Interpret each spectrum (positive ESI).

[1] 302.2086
86.0938,831 / 116.0702,204 [C5H10NO2+ (C9H18N2O2 lost)] / 118.0875,165 [C5H12NO2+ (C9H16N2O2 lost)] / 127.0853,113 / 132.0849,113 / 136.0763,110 [C8H10NO+ (C6H18N2O3 lost)] / 143.1186,999 [C7H15N2O+ (C7H13NO3 lost)] / 147.1123,273 [C6H15N2O2+ (C8H13NO2 lost)] / 157.1337,859 [C8H17N2O+ (C6H11NO3 lost)] / 159.0914,143 [C10H11N2+ (C4H17NO4 lost)] / 162.0580,115 / 170.0590,125 / 171.1136,974 [C8H15N2O2+ (C6H13NO2 lost)] / 172.1133,138 [C12H14N+ (C2H14N2O4 lost)] / 173.1278,148 [C8H17N2O2+ (C6H11NO2 lost)] / 175.1209,133 / 185.1285,761 [C9H17N2O2+ (C5H11NO2 lost)] / 201.1252,128 [C9H17N2O3+ (C5H11NO lost)] / 229.0660,104 / 231.1709,179 [C11H23N2O3+ (C3H5NO lost)] / 251.1269,116 / 253.0935,130 / 258.1467,175 [C11H20N3O4+ (C3H8 lost)] / 261.1608,121 / 272.1796,258 / 282.1558,128 / 284.1176,104 / 300.1994,123
Ion formula probably C14H28N3O4+. A better scan would help confirm this. tR 2.2 min.
Chance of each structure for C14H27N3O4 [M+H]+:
- 0.10 Gly-Leu-Ile, CCC(C)C(NC(=O)C(CC(C)C)NC(=O)CN)C(=O)O
- 0.07 Gly-Ile-Ile, CCC(C)C(NC(=O)C(NC(=O)CN)C(C)CC)C(=O)O
- 0.06 Gly-Ile-Leu, CCC(C)C(NC(=O)CN)C(=O)NC(CC(C)C)C(=O)O
- 0.05 Gly-Leu-Leu, CC(C)CC(NC(=O)C(CC(C)C)NC(=O)CN)C(=O)O
- 0.04 Ala-Val-Leu, CC(C)CC(NC(=O)C(NC(=O)C(C)N)C(C)C)C(=O)O
- 0.68 other

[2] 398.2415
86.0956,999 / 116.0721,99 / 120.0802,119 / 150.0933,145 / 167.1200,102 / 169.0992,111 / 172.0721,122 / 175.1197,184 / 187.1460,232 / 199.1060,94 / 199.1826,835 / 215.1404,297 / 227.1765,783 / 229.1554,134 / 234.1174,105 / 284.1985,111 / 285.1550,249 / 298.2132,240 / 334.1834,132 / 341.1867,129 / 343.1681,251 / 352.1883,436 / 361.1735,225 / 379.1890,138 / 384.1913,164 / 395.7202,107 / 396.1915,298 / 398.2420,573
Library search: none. No formula scored well. Fragments with one fitting formula: 116.0721 C5H10NO2+, 86.0956 C5H12N+. Often a marker: 86.0956 (leucine or isoleucine immonium); isomers are possible. tR 2.2 min.

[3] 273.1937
84.0808,93 [C5H10N+ (C7H15N3O3 lost)] / 86.0951,129 [C5H12N+ (C7H13N3O3 lost)] / 110.0714,65 [C5H8N3+ (C7H17NO3 lost)] / 116.0708,44 [C5H10NO2+ (C7H15N3O lost)] / 128.1086,72 [C7H14NO+ (C5H11N3O2 lost)] / 129.1040,76 [C6H13N2O+ (C6H12N2O2 lost)] / 132.1042,70 / 142.0973,115 [C6H12N3O+ (C6H13NO2 lost)] / 145.0498,41 / 148.1110,45 [C10H14N+ (C2H11N3O3 lost)] / 155.0868,36 / 160.1095,192 / 163.0765,33 / 168.1386,123 [C10H18NO+ (C2H7N3O2 lost)] / 169.1474,47 / 170.0614,48 / 173.0635,48 / 191.1184,34 [C11H15N2O+ (CH10N2O2 lost)] / 211.1435,44 [C11H19N2O2+ (CH6N2O lost)] / 214.1449,356 [C11H20NO3+ (CH5N3 lost)] / 215.1476,43 / 254.1161,35 / 254.1522,38 / 256.1659,66 [C12H22N3O3+ (NH3 lost)] / 257.0788,48 / 261.2070,36 / 263.1489,47 / 273.1923,999 [precursor]
C12H25N4O3+; most likely C12H24N4O3 as [M+H]+. No structure assigned. Class: Carboxylic acids and derivatives. A better scan would help confirm this. tR 2.2 min.
Chance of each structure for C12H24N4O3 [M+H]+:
- 0.10 CCC(C)C(NC(=O)CCCCNC(=N)N)C(=O)O (in silico)
- 0.06 CC(C)CC(NC(=O)CCCCNC(=N)N)C(=O)O (in silico)
- 0.84 other

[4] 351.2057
84.0795,218 [C5H10N+] / 86.0959,976 [C5H12N+] / 101.0699,184 [C4H9N2O+] / 115.0862,254 [C5H11N2O+] / 116.0717,277 [C5H10NO2+] / 120.0809,209 [C8H10N+] / 123.0558,637 [C6H7N2O+] / 129.1026,537 [C6H13N2O+] / 130.0841,136 / 132.1003,138 / 136.0779,248 / 143.1179,262 [C7H15N2O+] / 156.0797,184 [C11H10N+ (C6H17N3O4 lost)] / 159.0917,193 [C10H11N2+ (C7H16N2O4 lost)] / 170.0637,178 / 171.1140,245 [C8H15N2O2+ (C9H12N2O2 lost)] / 173.1290,171 [C8H17N2O2+ (C9H10N2O2 lost)] / 175.1212,190 / 187.1000,142 / 197.1315,150 [C15H17+ (C2H10N4O4 lost)] / 199.1095,138 [C9H15N2O3+ (C8H12N2O lost)] / 201.1224,413 [C9H17N2O3+ (C8H10N2O lost)] / 215.1410,150 [C10H19N2O3+ (C7H8N2O lost)] / 229.1587,434 / 333.1833,173 / 349.1939,277 / 349.2258,224 / 351.2061,999 [precursor]
Ion formula probably C17H27N4O4+. A better scan would help confirm this. tR 2.2 min.

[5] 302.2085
84.0434,89 [C4H6NO+] / 84.0798,118 [C5H10N+] / 85.0363,82 / 86.0962,427 [C5H12N+] / 110.0712,91 [C5H8N3+ (C9H20O4 lost)] / 116.0714,105 [C5H10NO2+ (C9H18N2O2 lost)] / 121.1030,67 [C9H13+ (C5H15N3O4 lost)] / 129.1023,320 [C6H13N2O+ (C8H15NO3 lost)] / 132.1046,265 / 136.0769,66 [C8H10NO+ (C6H18N2O3 lost)] / 143.1185,892 [C7H15N2O+ (C7H13NO3 lost)] / 147.1143,120 [C6H15N2O2+ (C8H13NO2 lost)] / 157.1344,399 [C8H17N2O+ (C6H11NO3 lost)] / 171.1137,999 [C8H15N2O2+ (C6H13NO2 lost)] / 172.1151,173 / 175.1214,75 / 183.1519,70 / 185.1304,412 [C9H17N2O2+ (C5H11NO2 lost)] / 186.1331,61 / 189.1267,107 [C13H17O+ (CH11N3O3 lost)] / 200.1402,101 [C9H18N3O2+ (C5H10O2 lost)] / 201.1246,163 [C9H17N2O3+ (C5H11NO lost)] / 231.1706,161 [C11H23N2O3+ (C3H5NO lost)] / 244.1677,104 / 255.1486,61 / 261.1581,82 / 285.1539,74 / 302.2077,306 [precursor]
C14H28N3O4+; most likely C14H27N3O4 as [M+H]+. No structure assigned. tR 2.2 min.
Chance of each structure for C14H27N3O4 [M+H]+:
- 0.16 Ala-Leu-Val, CC(C)CC(NC(=O)C(C)N)C(=O)NC(C(=O)O)C(C)C
- 0.09 Ala-Ile-Val, CCC(C)C(NC(=O)C(C)N)C(=O)NC(C(=O)O)C(C)C
- 0.03 Ala-Val-Leu, CC(C)CC(NC(=O)C(NC(=O)C(C)N)C(C)C)C(=O)O
- 0.72 other

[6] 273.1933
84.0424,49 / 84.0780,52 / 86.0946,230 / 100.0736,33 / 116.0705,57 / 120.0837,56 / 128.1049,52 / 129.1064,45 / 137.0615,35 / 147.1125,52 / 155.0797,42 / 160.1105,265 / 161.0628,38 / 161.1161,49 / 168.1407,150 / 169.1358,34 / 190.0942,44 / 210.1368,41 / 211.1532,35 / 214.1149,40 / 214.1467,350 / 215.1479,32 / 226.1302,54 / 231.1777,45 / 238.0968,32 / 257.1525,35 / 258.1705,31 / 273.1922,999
Composition C12H25N4O3+; not identified further. A better scan would help confirm this. tR 2.2 min.

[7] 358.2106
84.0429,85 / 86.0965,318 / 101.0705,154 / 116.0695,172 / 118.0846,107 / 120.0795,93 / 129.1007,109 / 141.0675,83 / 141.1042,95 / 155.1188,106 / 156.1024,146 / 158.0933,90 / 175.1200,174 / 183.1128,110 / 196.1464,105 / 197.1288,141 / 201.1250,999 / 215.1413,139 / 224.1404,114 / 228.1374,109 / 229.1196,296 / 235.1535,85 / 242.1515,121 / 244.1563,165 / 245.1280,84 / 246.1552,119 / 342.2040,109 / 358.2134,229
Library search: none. No formula scored well. Fragments with one fitting formula: 116.0695 C5H10NO2+, 101.0705 C4H9N2O+, 86.0965 C5H12N+. Often a marker: 86.0965 (leucine or isoleucine immonium); isomers are possible. tR 2.2 min.

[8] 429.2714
86.0961,188 [C5H12N+] / 89.0697,52 [C3H9N2O+] / 110.0728,50 / 116.0710,107 [C5H10NO2+] / 120.0810,104 [C8H10N+] / 129.1021,74 [C6H13N2O+] / 130.0497,48 [C5H8NO3+] / 167.1553,86 [C10H19N2+] / 169.0979,49 [C8H13N2O2+] / 183.1495,87 [C10H19N2O+] / 195.1491,106 [C11H19N2O+] / 200.0987,48 / 201.1272,88 [C14H17O+] / 203.1014,130 [C8H15N2O4+] / 213.1585,48 [C11H21N2O2+] / 215.1408,114 [C10H19N2O3+] / 217.1198,248 [C9H17N2O4+] / 229.1555,61 [C11H21N2O3+] / 269.1877,54 [C14H25N2O3+ (C6H12N2O3 lost)] / 286.2152,95 / 299.1722,49 [C13H23N4O4+ (C7H14O2 lost)] / 314.2044,84 / 315.2116,47 / 412.2589,47 / 419.2298,56 / 427.2212,80 / 427.2535,124 / 429.2715,999 [precursor]
C20H37N4O6+; most likely C20H36N4O6 as [M+H]+. No structure assigned. Class: Polypeptides. A better scan would help confirm this. tR 2.2 min.

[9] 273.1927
84.0811,45 [C5H10N+ (C7H15N3O3 lost)] / 86.0954,333 [C5H12N+ (C7H13N3O3 lost)] / 101.1057,41 / 105.0696,89 [C8H9+ (C4H16N4O3 lost)] / 120.0810,60 [C8H10N+ (C4H15N3O3 lost)] / 129.1009,122 [C6H13N2O+ (C6H12N2O2 lost)] / 130.0851,109 / 139.0756,43 [C8H11O2+ (C4H14N4O lost)] / 142.0986,66 [C6H12N3O+ (C6H13NO2 lost)] / 143.1157,44 / 151.0728,76 / 157.1363,78 / 160.1099,176 / 168.1376,162 [C10H18NO+ (C2H7N3O2 lost)] / 171.1161,47 / 173.1294,68 [C8H17N2O2+ (C4H8N2O lost)] / 175.1198,62 [C6H15N4O2+ (C6H10O lost)] / 179.0689,60 / 197.0823,110 / 214.1437,234 [C11H20NO3+ (CH5N3 lost)] / 215.1469,132 / 227.1759,53 / 233.1410,41 / 251.1514,57 / 256.1715,84 / 260.2043,53 / 266.8163,44 / 273.1940,999 [precursor]
C12H25N4O3+; most likely C12H24N4O3 as [M+H]+. No structure assigned. Class: Carboxylic acids and derivatives. A better scan would help confirm this. tR 2.3 min.
Chance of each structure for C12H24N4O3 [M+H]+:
- 0.10 CCC(C)C(NC(=O)CCCCNC(=N)N)C(=O)O (in silico)
- 0.06 CC(C)CC(NC(=O)CCCCNC(=N)N)C(=O)O (in silico)
- 0.84 other

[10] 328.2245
84.0805,40 [C5H10N+] / 86.0954,139 [C5H12N+] / 110.0719,42 [C5H8N3+] / 116.0714,57 [C5H10NO2+] / 120.0808,39 [C8H10N+] / 126.0566,23 / 129.1011,42 [C6H13N2O+ (C10H17NO3 lost)] / 143.1178,58 [C7H15N2O+ (C9H15NO3 lost)] / 147.1127,33 [C6H15N2O2+ (C10H15NO2 lost)] / 166.0892,25 / 169.1342,87 [C9H17N2O+ (C7H13NO3 lost)] / 171.1140,27 / 183.1509,73 [C10H19N2O+ (C6H11NO3 lost)] / 197.1277,90 [C10H17N2O2+ (C6H13NO2 lost)] / 198.1308,38 / 209.0983,23 / 211.1450,52 [C11H19N2O2+ (C5H11NO2 lost)] / 215.1403,385 [C10H19N2O3+ (C6H11NO lost)] / 216.1422,50 / 229.1561,727 [C11H21N2O3+ (C5H9NO lost)] / 230.1599,67 / 263.2374,27 / 311.1726,26 / 311.2962,41 / 326.2025,42 / 328.2236,999 [precursor]
[M+H]+ of C16H29N3O4; a weak lead is Ile-Pro-Val, CCC(C)C(N)C(=O)N1CCCC1C(=O)NC(C(=O)O)C(C)C or something close to it. tR 2.3 min.
Chance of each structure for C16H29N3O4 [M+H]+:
- 0.24 CCC(C)C(NC(=O)C1CCCN1C(=O)C(N)C(C)C)C(=O)O
- 0.17 Diprotin B, CC(C)CC(NC(=O)C1CCCN1C(=O)C(N)C(C)C)C(=O)O
- 0.07 Ile-Pro-Val, CCC(C)C(N)C(=O)N1CCCC1C(=O)NC(C(=O)O)C(C)C
- 0.52 other

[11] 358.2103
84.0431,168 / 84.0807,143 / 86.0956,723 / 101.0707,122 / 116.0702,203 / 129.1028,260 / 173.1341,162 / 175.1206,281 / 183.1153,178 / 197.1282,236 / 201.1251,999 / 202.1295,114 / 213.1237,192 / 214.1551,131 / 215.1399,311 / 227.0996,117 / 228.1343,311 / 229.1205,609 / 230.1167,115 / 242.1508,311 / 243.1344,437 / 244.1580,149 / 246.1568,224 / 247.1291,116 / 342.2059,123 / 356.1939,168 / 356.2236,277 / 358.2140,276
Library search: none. No formula scored well. Fragments with one fitting formula: 116.0702 C5H10NO2+, 101.0707 C4H9N2O+, 86.0956 C5H12N+, 84.0807 C5H10N+. Often a marker: 86.0956 (leucine or isoleucine immonium); isomers are possible. tR 2.3 min.

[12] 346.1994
86.0953,999 [C5H12N+] / 118.0883,213 / 129.1029,490 [C6H13N2O+] / 130.0866,313 [C6H12NO2+] / 132.1008,248 [C6H14NO2+] / 147.1122,292 [C6H15N2O2+ (C9H13NO4 lost)] / 169.0986,152 [C8H13N2O2+ (C7H15NO4 lost)] / 173.1299,476 [C8H17N2O2+ (C7H11NO4 lost)] / 186.1275,281 [C13H16N+ (C2H12N2O6 lost)] / 187.1082,634 [C8H15N2O3+ (C7H13NO3 lost)] / 187.1468,373 [C14H19+ (CH9N3O6 lost)] / 201.1250,771 [C9H17N2O3+ (C6H11NO3 lost)] / 204.1724,188 / 212.0964,198 / 214.1214,313 [C14H16NO+ (CH12N2O5 lost)] / 215.1052,972 / 228.1365,302 / 229.1202,387 [C10H17N2O4+ (C5H11NO2 lost)] / 233.1166,286 [C14H17O3+ (CH11N3O3 lost)] / 244.1670,677 [C11H22N3O3+ (C4H6O3 lost)] / 247.1278,278 [C10H19N2O5+ (C5H9NO lost)] / 267.2058,354 / 282.1854,152 / 327.2029,191 / 328.2093,258 / 337.2182,196 / 344.2167,205 / 346.1996,877 [precursor]
C15H28N3O6+; most likely C15H27N3O6 as [M+H]+. No structure assigned. tR 2.3 min.

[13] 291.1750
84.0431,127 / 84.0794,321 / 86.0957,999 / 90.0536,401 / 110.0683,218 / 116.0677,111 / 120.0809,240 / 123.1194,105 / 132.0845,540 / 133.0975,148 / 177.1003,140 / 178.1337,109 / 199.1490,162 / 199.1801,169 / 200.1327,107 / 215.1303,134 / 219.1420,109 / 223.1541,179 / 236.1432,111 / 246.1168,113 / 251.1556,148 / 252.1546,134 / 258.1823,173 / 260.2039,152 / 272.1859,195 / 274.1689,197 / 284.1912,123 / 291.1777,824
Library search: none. Formula candidates: C13H27N2O3S+ (score 0.75, explains 57%). If right, neutral C13H26N2O3S, [M+H]+. Assuming C13H27N2O3S+: fragments: 246.1168 C11H20NO3S+, 219.1420 C11H23O2S+, 199.1801 C11H23N2O+, 133.0975 C5H13N2O2+, 132.0845 C6H14NS+, 120.0809 C8H10N+, 90.0536 C3H8NO2+, 86.0957 C5H12N+, 84.0794 C5H10N+, 84.0431 C4H6NO+. Losses from the precursor: C2H7N to 246.1168. tR 2.3 min.

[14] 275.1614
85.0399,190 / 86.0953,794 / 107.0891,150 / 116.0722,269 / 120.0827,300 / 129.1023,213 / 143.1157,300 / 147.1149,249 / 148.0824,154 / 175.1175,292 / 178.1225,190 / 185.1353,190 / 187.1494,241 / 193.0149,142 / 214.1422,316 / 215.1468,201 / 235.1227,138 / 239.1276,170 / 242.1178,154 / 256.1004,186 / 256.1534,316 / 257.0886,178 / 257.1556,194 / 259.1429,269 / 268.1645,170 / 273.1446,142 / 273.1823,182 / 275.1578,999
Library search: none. No formula scored well. Losses from the precursor: C6H10O4 to 129.1023. Fragments with one fitting formula: 116.0722 C5H10NO2+, 86.0953 C5H12N+, 85.0399 C3H5N2O+. Often a marker: 86.0953 (leucine or isoleucine immonium); isomers are possible. tR 2.3 min.

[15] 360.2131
86.0953,540 [C5H12N+] / 102.0531,95 / 116.0698,218 [C5H10NO2+] / 120.0816,314 [C8H10N+] / 147.1125,84 [C6H15N2O2+] / 158.0931,129 [C6H12N3O2+] / 183.1148,113 [C9H15N2O2+ (C7H15NO4 lost)] / 187.1463,81 [C9H19N2O2+ (C7H11NO4 lost)] / 189.1214,85 / 201.1261,193 [C14H17O+ (C2H13N3O5 lost)] / 215.1408,348 [C10H19N2O3+ (C6H11NO3 lost)] / 221.1290,659 / 222.1351,112 / 228.1355,367 [C10H18N3O3+ (C6H12O3 lost)] / 229.1206,704 / 229.1548,154 [C11H21N2O3+ (C5H9NO3 lost)] / 231.1720,104 [C11H23N2O3+ (C5H7NO3 lost)] / 232.1406,77 / 242.1520,136 / 243.1351,999 [C11H19N2O4+ (C5H11NO2 lost)] / 244.1400,85 / 245.1335,131 / 247.1203,102 / 249.1258,210 [C13H17N2O3+ (C3H13NO3 lost)] / 261.1472,90 / 342.2131,81 / 358.2065,143 / 360.2143,889 [precursor]
Ion formula probably C16H30N3O6+. tR 2.3 min.

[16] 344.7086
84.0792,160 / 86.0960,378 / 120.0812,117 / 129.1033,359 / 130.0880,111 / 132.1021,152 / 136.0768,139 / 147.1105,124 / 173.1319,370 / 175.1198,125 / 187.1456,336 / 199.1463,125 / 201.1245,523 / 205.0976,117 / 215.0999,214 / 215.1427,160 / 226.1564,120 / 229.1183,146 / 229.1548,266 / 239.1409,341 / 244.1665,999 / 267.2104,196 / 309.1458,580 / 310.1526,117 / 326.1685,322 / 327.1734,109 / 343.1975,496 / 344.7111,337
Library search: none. No formula scored well. Fragments with one fitting formula: 130.0880 C6H12NO2+, 120.0812 C8H10N+, 86.0960 C5H12N+. Often a marker: 86.0960 (leucine or isoleucine immonium); isomers are possible. tR 2.3 min.

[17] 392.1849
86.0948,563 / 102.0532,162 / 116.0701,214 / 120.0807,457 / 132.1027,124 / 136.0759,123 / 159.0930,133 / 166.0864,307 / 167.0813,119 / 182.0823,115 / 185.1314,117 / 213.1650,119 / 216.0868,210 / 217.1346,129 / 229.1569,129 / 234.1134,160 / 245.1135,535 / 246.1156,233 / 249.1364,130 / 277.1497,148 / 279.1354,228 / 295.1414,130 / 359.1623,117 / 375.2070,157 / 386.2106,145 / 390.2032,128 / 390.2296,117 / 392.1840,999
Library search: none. No formula scored well. Fragments with one fitting formula: 116.0701 C5H10NO2+. tR 2.3 min.

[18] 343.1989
84.0787,134 / 86.0952,650 [C5H12N+] / 87.1007,157 / 116.0698,393 [C5H10NO2+] / 129.1020,326 [C6H13N2O+] / 130.0870,154 [C6H12NO2+] / 136.0767,188 [C8H10NO+] / 147.1134,169 [C6H15N2O2+ (C9H12N2O3 lost)] / 168.1006,132 / 173.1293,280 [C8H17N2O2+ (C7H10N2O3 lost)] / 175.1208,128 / 187.1460,397 [C9H19N2O2+ (C6H8N2O3 lost)] / 199.1763,134 / 201.1234,495 [C9H17N2O3+ (C6H10N2O2 lost)] / 215.1023,144 [C9H15N2O4+ (C6H12N2O lost)] / 215.1394,318 [C10H19N2O3+ (C5H8N2O2 lost)] / 227.1772,306 [C12H23N2O2+ (C3H4N2O3 lost)] / 229.1564,472 [C11H21N2O3+ (C4H6N2O2 lost)] / 237.1277,193 / 239.1382,328 [C12H19N2O3+ (C3H8N2O2 lost)] / 244.1671,999 [C11H22N3O3+ (C4H5NO2 lost)] / 294.0501,140 / 309.1466,570 / 326.1714,702 [C15H24N3O5+ (NH3 lost)] / 335.6970,183 / 341.1781,226 / 341.2104,242 / 343.1964,413 [precursor]
C15H27N4O5+; most likely C15H26N4O5 as [M+H]+. No structure assigned. A better scan would help confirm this. tR 2.3 min.

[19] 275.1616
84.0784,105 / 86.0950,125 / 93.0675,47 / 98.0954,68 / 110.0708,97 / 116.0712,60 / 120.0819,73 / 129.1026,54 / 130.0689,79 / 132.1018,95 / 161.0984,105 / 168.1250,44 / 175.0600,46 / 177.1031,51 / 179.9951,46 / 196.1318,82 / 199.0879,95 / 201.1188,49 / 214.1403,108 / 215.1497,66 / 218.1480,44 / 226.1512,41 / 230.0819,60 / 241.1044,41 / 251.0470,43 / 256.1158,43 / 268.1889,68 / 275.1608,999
Ion formula probably C12H23N2O5+. Another ion of the same compound would help confirm this. tR 2.3 min.

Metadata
Organism: Mus musculus
Instrument: maXis
Run details: extract: ethanol-water (9:1); antibiotics: none; strain: C57Bl/6; genotype: Cd8a knockout; treatment: high-fat diet; material: feces; health: NASH, obesity, CD8KO; time: 6 months; method: reverse phase C18, ESI positive, maXis Impact HD
Dataset: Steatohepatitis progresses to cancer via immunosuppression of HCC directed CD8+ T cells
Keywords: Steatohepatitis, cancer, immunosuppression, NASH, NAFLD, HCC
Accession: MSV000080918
